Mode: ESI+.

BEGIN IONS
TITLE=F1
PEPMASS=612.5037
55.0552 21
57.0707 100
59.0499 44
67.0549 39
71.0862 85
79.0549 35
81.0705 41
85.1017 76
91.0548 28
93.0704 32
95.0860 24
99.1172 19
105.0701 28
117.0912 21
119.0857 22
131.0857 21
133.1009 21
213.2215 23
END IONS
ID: C32H70NO9+; most likely C32H66O9 as [M+NH4]+. No structure assigned. Energy setting: 27.5.
Peak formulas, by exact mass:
55.0552 C4H7+
57.0707 C4H9+
59.0499 C3H7O+
67.0549 C5H7+
71.0862 C5H11+
79.0549 C6H7+
81.0705 C6H9+
85.1017 C6H13+
91.0548 C7H7+
93.0704 C7H9+
95.0860 C7H11+
99.1172 C7H15+
105.0701 C8H9+
117.0912 C6H13O2+
119.0857 C9H11+
131.0857 C10H11+
133.1009 C10H13+
213.2215 C14H29O+
Possible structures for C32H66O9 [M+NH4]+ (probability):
CCCCCCCCCCCOCC(C)OCC(C)OCC(C)OCC(C)OCC(C)OCCOCCOCCO (in silico): 0.09
CCCCCCCCCCCCOCC(C)OCC(C)OCC(C)OCC(C)OCCOCCOCCOCCO: 0.03
something else: 0.88

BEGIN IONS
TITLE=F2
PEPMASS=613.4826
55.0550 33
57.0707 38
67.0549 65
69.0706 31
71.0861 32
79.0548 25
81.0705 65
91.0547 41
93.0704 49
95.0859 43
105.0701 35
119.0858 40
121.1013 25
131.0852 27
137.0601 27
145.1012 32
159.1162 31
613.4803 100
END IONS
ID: C39H65O5+; most likely C39H64O5 as [M+H]+. No structure assigned. Energy setting: 27.5.
Peak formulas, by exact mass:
55.0550 C4H7+
57.0707 C4H9+
67.0549 C5H7+
69.0706 C5H9+
71.0861 C5H11+
79.0548 C6H7+
81.0705 C6H9+
91.0547 C7H7+
93.0704 C7H9+
95.0859 C7H11+
105.0701 C8H9+
119.0858 C9H11+
121.1013 C9H13+
131.0852 C10H11+
137.0601 C8H9O2+
145.1012 C11H13+
159.1162 C12H15+
613.4803 C39H65O5+ precursor

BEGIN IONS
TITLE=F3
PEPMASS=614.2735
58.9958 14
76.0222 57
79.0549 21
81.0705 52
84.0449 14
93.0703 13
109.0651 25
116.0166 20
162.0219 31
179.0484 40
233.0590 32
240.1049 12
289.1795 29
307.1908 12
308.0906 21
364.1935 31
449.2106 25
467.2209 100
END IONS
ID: C28H44N3O10S+; most likely C28H43N3O10S as [M+H]+. No structure assigned. Energy setting: 27.5.
Peak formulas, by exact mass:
58.9958 C2H3S+
76.0222 C2H6NS+
79.0549 C6H7+
81.0705 C6H9+
84.0449 C4H6NO+
93.0703 C7H9+
109.0651 C7H9O+
116.0166 C4H6NOS+
162.0219 C5H8NO3S+
179.0484 C5H11N2O3S+
233.0590 C8H13N2O4S+
240.1049 C12H18NO2S+
289.1795 C18H25O3+
307.1908 C18H27O4+
308.0906 C15H16O7+•
449.2106 C23H33N2O5S+
467.2209 C23H35N2O6S+

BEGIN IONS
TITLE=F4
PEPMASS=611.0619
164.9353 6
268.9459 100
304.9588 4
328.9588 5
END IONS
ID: Likely inorganic or metal-containing ion. Energy setting: 27.5.

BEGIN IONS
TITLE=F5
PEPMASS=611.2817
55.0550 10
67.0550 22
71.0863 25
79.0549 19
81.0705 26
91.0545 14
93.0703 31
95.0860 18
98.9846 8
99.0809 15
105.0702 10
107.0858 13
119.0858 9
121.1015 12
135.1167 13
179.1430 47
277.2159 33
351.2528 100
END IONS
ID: A weak lead: PI 18:2, C27H47O13P, [M+H]+. Energy setting: 27.5.
Peak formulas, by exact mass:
55.0550 C4H7+
67.0550 C5H7+
71.0863 C5H11+
79.0549 C6H7+
81.0705 C6H9+
91.0545 C7H7+
93.0703 C7H9+
95.0860 C7H11+
98.9846 H4O4P+
99.0809 C6H11O+
105.0702 C8H9+
107.0858 C8H11+
119.0858 C9H11+
121.1015 C9H13+
135.1167 C10H15+
179.1430 C12H19O+
277.2159 C18H29O2+
351.2528 C21H35O4+

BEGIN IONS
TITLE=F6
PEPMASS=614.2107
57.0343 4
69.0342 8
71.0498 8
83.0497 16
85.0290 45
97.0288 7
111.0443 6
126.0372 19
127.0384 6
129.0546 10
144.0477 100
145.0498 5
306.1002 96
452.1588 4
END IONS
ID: Low-mass fragments fit 129.0546 C6H9O3+, 111.0443 C6H7O2+, 97.0288 C5H5O2+, 85.0290 C4H5O2+, 83.0497 C5H7O+. Energy setting: 27.5.

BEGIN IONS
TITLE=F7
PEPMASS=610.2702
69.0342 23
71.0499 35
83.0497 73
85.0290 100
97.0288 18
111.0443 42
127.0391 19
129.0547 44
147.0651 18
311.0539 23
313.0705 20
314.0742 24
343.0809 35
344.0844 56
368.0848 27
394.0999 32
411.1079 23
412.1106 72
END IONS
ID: Tentative composition C26H44NO15+. Energy setting: 27.5.
Peak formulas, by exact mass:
69.0342 C4H5O+
71.0499 C4H7O+
83.0497 C5H7O+
85.0290 C4H5O2+
97.0288 C5H5O2+
111.0443 C6H7O2+
127.0391 C6H7O3+
129.0547 C6H9O3+
147.0651 C6H11O4+
313.0705 C17H13O6+
394.0999 C14H20NO12+
412.1106 C14H22NO13+

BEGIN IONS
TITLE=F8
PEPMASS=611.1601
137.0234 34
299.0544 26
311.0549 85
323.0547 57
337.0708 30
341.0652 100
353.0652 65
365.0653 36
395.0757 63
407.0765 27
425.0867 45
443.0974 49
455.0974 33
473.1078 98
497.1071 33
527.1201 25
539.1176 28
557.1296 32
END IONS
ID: The ion is C27H31O16+. Energy setting: 27.5.

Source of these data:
Species named by the depositors: Passiflora edulis
Instrument: Q Exactive
Title: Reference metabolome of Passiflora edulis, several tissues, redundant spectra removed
